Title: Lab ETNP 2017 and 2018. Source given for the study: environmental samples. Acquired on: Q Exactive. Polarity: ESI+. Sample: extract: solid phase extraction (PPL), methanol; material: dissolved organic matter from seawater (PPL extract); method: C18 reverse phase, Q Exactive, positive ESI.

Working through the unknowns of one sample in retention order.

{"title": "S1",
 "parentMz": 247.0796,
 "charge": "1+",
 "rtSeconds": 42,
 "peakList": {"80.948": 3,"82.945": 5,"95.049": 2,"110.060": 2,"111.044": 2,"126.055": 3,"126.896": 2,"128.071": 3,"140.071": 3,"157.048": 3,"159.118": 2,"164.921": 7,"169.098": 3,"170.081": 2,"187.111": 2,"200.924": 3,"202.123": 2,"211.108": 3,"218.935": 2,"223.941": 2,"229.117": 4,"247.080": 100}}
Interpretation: Fragments with one fitting formula: 170.081 C8H12NO3+, 140.071 C7H10NO2+, 128.071 C6H10NO2+, 126.055 C6H8NO2+, 111.044 C6H7O2+, 110.060 C6H8NO+, 95.049 C6H7O+.

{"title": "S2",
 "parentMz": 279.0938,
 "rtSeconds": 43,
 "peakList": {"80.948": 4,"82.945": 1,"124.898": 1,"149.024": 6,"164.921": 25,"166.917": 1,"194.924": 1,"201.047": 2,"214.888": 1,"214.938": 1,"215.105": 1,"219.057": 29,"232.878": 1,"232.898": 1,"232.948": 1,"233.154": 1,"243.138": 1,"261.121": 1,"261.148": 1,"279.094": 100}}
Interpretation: Ion formula C18H16OP+; adduct and structure open.

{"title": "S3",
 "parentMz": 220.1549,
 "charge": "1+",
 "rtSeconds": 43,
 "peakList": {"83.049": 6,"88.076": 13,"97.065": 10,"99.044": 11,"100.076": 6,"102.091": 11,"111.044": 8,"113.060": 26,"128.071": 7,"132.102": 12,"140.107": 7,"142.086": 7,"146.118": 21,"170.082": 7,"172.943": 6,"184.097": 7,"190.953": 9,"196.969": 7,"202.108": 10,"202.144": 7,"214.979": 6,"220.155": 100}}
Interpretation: C10H22NO4+; most likely C10H21NO4 as [M+H]+. No structure assigned. Estimated probability 0.87.
Peak formulas, by exact mass: 220.155 precursor; 202.144 C10H20NO3+ loss of H2O; 146.118 C7H16NO2+ loss of C3H6O2; 142.086 C7H12NO2+ loss of C3H10O2; 140.107 C8H14NO+ loss of C2H8O3; 132.102 C6H14NO2+ loss of C4H8O2; 113.060 C6H9O2+ loss of C4H13NO2; 111.044 C6H7O2+ loss of C4H15NO2; 102.091 C5H12NO+ loss of C5H10O3; 100.076 C5H10NO+ loss of C5H12O3; 99.044 C5H7O2+ loss of C5H15NO2; 97.065 C6H9O+ loss of C4H13NO3; 88.076 C4H10NO+ loss of C6H12O3; 83.049 C5H7O+ loss of C5H15NO3

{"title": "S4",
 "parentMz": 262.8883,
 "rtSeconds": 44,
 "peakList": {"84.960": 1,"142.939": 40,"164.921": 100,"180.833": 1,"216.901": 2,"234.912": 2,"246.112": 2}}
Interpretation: Likely inorganic or metal-containing ion. Estimated probability 0.80.

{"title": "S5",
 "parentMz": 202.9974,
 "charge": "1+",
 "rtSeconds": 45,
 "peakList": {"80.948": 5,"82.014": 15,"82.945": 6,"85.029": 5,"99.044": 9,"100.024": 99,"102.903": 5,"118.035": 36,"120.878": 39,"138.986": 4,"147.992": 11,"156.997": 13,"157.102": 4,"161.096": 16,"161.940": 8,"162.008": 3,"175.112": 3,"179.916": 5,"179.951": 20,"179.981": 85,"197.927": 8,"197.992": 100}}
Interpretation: Probably not a sample metabolite as such: magnesium adduct ion, MgC4H7N2O4S+. Estimated probability 0.50.

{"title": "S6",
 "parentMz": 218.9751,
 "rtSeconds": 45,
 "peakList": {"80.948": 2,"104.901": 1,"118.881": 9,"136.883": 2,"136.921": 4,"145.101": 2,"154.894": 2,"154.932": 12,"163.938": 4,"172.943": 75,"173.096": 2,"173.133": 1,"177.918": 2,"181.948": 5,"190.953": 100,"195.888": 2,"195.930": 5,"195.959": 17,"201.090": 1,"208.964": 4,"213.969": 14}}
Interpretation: Likely inorganic or metal-containing ion. Estimated probability 0.80.

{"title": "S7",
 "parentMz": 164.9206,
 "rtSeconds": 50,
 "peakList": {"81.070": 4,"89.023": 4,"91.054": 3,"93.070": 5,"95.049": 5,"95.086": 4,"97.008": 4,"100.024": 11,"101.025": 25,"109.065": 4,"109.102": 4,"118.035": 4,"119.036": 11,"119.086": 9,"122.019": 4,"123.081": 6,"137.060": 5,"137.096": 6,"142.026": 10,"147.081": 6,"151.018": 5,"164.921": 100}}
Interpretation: No confident match or formula.

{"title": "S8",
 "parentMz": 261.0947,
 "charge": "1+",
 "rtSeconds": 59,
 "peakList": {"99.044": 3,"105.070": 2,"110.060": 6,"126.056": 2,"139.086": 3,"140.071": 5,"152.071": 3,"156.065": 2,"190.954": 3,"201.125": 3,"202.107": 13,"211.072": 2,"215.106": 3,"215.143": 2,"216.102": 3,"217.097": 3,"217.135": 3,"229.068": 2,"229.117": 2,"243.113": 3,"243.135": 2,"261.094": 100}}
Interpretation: Mass differences fit CH4O to 229.068. Fragments with one fitting formula: 156.065 C7H10NO3+, 152.071 C8H10NO2+, 140.071 C7H10NO2+, 110.060 C6H8NO+, 105.070 C8H9+, 99.044 C5H7O2+.
